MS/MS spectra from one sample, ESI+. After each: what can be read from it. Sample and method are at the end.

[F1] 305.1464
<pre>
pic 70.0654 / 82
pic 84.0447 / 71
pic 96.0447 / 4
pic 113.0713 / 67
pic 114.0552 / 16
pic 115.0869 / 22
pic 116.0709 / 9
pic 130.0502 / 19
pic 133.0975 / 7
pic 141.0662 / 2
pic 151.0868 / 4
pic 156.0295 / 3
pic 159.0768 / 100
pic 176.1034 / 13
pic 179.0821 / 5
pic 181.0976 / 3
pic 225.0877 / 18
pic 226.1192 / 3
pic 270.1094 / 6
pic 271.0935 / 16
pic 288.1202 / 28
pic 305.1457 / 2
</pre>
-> [M+H]+ of C11H20N4O6, probably gamma-glutamylcitrulline, NC(=O)NCCCC(NC(=O)CCC(N)C(=O)O)C(=O)O. Class: Carboxylic acids and derivatives. Confidence 0.77. Elutes at 2.0 min.
Possible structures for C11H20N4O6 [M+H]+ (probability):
- gamma-glutamylcitrulline, NC(=O)NCCCC(NC(=O)CCC(N)C(=O)O)C(=O)O 0.77
- not listed 0.23
Peak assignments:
- 70.0654: C4H8N+
- 84.0447: C4H6NO+
- 96.0447: C5H6NO+
- 113.0713: C5H9N2O+
- 114.0552: C5H8NO2+
- 115.0869: C5H11N2O+
- 116.0709: C5H10NO2+
- 130.0502: C5H8NO3+
- 133.0975: C5H13N2O2+
- 159.0768: C6H11N2O3+
- 176.1034: C6H14N3O3+
- 179.0821: C9H11N2O2+
- 225.0877: C10H13N2O4+
- 270.1094: C11H16N3O5+
- 288.1202: C11H18N3O6+
- 305.1457: precursor

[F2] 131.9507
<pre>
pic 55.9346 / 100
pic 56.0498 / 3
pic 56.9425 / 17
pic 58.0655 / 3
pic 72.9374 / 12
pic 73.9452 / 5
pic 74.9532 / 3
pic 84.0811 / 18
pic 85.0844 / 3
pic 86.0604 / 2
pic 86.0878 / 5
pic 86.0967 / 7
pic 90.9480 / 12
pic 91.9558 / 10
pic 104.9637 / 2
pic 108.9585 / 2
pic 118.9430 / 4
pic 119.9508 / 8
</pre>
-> Likely inorganic or metal-containing ion. Confidence 0.80. Elutes at 2.2 min.

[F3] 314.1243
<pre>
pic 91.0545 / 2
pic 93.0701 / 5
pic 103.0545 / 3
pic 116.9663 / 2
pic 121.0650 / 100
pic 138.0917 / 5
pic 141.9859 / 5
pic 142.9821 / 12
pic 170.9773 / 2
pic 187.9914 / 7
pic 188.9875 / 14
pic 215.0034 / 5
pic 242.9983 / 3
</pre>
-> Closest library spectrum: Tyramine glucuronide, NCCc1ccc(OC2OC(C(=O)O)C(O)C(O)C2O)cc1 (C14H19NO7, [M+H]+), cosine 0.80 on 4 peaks; too weak to name it. Tentative formulas, best first: C14H20NO7+ 0.29. Elutes at 2.4 min.

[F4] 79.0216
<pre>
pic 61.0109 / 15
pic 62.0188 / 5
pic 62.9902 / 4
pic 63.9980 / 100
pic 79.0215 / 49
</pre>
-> [M+H]+ of C2H6OS; probably Dimethyl sulfoxide, C[S+](C)[O-] or a near isomer. Confidence 0.78. Elutes at 6.8 min.
Possible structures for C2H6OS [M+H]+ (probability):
- Dimethyl sulfoxide, C[S+](C)[O-] 0.39
- not listed 0.61
Peak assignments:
- 61.0109: C2H5S+
- 79.0215: precursor

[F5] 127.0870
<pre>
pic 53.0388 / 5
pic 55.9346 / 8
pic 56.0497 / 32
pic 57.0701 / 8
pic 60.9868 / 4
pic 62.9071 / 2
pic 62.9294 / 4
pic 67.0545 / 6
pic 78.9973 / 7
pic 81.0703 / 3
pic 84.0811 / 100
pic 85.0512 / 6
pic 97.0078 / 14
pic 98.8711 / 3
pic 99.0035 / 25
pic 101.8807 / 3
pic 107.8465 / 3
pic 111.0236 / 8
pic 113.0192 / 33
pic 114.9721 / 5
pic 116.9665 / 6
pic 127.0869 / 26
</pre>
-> C6H11N2O+; most likely C6H10N2O as [M+H]+. No structure assigned. Confidence 0.77. Elutes at 16.7 min.
Possible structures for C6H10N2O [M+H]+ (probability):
- C=CC1NC(=O)NC1C (in silico) 0.14
- 4-ethyl-5,6-dihydro-1H-pyrimidin-2-one, CCC1=NC(=O)NCC1 0.11
- 5-ethyl-3,4-dihydro-1H-pyrimidin-2-one, CCC1=CNC(=O)NC1 0.06
- 5,6-dimethyl-3,4-dihydro-1H-pyrimidin-2-one, CC1=C(C)NC(=O)NC1 0.04
- 3,3a,4,5,6,6a-hexahydro-1H-cyclopenta[d]imidazol-2-one, O=C1NC2CCCC2N1 0.03
- not listed 0.62
Peak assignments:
- 53.0388: C4H5+
- 56.0497: C3H6N+
- 57.0701: C4H9+
- 67.0545: C5H7+
- 84.0811: C5H10N+
- 127.0869: precursor

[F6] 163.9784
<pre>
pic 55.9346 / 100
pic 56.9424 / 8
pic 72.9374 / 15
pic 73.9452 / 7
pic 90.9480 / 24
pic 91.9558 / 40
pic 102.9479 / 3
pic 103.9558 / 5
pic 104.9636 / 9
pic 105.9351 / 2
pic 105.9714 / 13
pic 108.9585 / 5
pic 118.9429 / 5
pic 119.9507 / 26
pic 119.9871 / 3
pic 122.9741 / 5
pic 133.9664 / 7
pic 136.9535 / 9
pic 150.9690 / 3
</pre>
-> Likely inorganic or metal-containing ion. Confidence 0.80. Elutes at 25.6 min.

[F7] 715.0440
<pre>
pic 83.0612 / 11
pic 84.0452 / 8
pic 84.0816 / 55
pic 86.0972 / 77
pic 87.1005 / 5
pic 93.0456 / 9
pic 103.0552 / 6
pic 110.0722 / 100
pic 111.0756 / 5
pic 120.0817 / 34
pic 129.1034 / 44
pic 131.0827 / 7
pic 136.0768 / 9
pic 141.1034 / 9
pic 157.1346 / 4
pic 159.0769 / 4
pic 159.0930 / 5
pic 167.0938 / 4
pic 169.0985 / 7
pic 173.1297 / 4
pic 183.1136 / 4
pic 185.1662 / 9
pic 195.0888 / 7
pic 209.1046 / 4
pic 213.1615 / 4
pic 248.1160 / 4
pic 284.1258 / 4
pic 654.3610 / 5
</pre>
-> Not annotated. Elutes at 28.4 min.

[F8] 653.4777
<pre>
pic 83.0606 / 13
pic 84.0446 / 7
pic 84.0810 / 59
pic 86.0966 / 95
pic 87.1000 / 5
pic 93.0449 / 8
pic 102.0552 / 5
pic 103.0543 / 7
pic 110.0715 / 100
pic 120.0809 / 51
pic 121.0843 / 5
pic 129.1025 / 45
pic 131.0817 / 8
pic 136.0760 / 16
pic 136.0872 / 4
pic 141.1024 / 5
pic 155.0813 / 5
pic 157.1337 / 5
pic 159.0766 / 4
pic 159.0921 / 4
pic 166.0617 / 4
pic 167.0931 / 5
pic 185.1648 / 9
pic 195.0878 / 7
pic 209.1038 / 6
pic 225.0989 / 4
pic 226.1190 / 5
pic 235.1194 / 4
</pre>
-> No annotation. Elutes at 28.4 min.

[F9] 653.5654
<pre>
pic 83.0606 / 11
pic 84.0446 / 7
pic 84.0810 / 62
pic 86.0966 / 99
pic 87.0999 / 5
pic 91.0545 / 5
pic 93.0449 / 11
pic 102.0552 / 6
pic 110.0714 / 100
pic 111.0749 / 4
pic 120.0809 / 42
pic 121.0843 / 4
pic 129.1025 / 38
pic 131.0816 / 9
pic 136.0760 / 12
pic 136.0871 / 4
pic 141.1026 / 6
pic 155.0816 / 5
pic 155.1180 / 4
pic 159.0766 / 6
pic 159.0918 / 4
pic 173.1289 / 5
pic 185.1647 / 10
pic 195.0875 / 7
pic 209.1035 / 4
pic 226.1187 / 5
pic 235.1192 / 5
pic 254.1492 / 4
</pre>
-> No annotation. Elutes at 28.5 min.

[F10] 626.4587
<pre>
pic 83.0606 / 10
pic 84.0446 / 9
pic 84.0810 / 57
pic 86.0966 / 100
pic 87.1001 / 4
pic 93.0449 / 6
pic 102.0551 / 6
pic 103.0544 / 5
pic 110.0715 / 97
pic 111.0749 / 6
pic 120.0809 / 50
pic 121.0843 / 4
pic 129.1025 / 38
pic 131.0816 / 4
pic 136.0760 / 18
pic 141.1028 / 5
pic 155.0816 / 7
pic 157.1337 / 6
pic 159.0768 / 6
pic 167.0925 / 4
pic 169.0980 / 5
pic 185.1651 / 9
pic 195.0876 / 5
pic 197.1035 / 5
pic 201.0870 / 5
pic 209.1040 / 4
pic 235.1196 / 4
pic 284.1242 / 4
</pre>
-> Unknown. Elutes at 28.5 min.

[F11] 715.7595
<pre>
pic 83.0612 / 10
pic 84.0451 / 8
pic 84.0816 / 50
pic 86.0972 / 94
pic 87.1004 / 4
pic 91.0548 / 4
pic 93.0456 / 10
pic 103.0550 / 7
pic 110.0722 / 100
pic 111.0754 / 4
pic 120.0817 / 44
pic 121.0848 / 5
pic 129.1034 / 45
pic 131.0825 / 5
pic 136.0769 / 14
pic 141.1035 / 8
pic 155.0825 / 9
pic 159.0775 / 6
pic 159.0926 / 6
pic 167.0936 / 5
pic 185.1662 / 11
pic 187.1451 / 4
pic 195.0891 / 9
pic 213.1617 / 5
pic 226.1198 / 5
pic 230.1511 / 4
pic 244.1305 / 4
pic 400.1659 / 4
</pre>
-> Not annotated. Elutes at 28.5 min.

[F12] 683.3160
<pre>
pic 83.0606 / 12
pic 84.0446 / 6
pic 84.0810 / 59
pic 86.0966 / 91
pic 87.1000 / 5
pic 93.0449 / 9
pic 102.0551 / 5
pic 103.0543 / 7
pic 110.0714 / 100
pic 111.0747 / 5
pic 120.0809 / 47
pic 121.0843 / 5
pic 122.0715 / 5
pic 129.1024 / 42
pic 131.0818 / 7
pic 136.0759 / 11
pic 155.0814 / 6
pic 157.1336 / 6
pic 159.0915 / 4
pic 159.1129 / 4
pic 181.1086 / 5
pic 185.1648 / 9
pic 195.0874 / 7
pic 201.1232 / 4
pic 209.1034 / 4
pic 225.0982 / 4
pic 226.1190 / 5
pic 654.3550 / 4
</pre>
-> No annotation. Elutes at 28.5 min.

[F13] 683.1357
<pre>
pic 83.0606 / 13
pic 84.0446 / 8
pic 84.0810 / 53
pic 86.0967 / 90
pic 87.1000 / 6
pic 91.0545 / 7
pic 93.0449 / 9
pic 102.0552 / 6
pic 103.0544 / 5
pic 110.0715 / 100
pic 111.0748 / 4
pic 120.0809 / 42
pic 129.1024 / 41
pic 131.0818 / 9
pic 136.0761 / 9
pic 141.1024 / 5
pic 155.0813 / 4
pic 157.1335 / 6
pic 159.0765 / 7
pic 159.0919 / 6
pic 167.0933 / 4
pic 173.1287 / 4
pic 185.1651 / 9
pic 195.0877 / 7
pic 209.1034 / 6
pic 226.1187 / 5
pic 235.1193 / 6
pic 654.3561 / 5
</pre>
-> Not annotated. Elutes at 28.5 min.

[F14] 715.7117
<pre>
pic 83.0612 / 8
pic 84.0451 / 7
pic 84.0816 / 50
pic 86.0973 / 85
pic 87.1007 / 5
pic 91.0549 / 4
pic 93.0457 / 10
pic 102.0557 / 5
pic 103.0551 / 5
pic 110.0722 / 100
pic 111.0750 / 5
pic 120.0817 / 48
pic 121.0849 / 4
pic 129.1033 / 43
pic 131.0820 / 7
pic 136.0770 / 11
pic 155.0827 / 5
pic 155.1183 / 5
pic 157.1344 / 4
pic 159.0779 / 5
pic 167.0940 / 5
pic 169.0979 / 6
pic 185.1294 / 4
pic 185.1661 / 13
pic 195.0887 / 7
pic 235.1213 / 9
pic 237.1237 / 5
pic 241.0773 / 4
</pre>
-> Tentative formulas, best first: C47H91N2O2+ 0.15. Elutes at 28.5 min.

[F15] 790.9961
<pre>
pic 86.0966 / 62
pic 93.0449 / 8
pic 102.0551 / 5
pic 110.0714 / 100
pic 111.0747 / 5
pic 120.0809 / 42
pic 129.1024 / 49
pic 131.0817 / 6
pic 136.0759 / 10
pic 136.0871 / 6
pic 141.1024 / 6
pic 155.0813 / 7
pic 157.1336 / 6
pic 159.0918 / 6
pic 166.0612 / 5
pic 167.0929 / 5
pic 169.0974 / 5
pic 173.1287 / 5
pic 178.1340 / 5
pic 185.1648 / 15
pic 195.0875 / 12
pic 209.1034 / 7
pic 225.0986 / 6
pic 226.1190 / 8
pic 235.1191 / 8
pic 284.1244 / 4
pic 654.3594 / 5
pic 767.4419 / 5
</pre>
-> No annotation. Elutes at 28.5 min.

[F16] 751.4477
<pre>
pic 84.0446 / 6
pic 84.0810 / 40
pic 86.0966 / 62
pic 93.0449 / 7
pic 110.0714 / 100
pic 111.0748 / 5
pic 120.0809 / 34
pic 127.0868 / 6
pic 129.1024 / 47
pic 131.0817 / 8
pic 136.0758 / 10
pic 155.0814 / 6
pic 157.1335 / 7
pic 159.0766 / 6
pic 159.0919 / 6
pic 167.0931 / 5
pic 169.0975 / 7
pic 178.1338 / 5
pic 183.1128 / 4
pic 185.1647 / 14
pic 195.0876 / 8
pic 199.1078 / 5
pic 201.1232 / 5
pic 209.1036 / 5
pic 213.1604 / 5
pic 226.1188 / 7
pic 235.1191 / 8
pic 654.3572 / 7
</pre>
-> No confident match or formula. Elutes at 28.5 min.

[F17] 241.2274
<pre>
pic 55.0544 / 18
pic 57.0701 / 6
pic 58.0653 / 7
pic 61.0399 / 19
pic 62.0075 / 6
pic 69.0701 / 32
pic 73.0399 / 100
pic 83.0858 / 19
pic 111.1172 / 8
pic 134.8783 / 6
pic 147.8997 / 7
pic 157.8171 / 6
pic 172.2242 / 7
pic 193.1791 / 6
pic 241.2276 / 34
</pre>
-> C14H29N2O+; most likely C14H28N2O as [M+H]+. No structure assigned. Confidence 0.82. Elutes at 28.5 min.
Peak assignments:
- 55.0544: C4H7+
- 57.0701: C4H9+
- 58.0653: C3H8N+
- 69.0701: C5H9+
- 73.0399: C2H5N2O+
- 83.0858: C6H11+
- 111.1172: C8H15+
- 241.2276: precursor

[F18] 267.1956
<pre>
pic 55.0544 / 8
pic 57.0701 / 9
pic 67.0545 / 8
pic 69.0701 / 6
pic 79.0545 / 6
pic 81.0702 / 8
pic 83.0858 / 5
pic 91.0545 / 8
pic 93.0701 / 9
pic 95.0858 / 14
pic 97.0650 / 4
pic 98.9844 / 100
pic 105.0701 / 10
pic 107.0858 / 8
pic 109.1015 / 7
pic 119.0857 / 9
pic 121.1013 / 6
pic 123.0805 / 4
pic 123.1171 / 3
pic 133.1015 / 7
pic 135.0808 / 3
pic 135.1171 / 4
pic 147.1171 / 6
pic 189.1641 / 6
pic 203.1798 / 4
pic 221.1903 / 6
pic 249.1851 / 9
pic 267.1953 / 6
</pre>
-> The ion is C16H27O3+. Some main peaks are unassigned, so the spectrum may be mixed. Elutes at 30.0 min.

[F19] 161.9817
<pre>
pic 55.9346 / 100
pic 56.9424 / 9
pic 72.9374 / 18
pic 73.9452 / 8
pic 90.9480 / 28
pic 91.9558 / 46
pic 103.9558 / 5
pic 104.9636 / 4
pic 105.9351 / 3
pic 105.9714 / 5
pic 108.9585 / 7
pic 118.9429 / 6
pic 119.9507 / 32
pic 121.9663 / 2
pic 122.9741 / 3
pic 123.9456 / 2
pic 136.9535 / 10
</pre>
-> Likely inorganic or metal-containing ion. Confidence 0.80. Elutes at 34.9 min.

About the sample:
Sample origin: Mus musculus
Acquired on: Orbitrap ID-X
Preparation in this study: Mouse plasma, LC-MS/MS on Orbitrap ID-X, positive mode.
Treatment: Daboia russelii venom
Method: positive mode, Orbitrap ID-X
Time: 1 h
Material: plasma
Title: Snake Metabolomics bothrops Daboia
Repository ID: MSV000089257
